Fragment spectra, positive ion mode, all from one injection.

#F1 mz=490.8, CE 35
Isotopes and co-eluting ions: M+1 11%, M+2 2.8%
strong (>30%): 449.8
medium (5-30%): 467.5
Likely inorganic or metal-containing ion. (p = 0.65). Retention time: 10 s.

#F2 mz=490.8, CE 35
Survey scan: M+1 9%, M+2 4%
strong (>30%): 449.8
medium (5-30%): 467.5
Likely inorganic or metal-containing ion. (p = 0.65). Retention time: 7 s.

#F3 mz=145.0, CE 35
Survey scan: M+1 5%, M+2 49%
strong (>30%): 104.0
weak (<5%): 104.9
Likely inorganic or metal-containing ion. (p = 0.65). Retention time: 9 s.

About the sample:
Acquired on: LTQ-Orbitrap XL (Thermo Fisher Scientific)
This injection: a blank or control run
Data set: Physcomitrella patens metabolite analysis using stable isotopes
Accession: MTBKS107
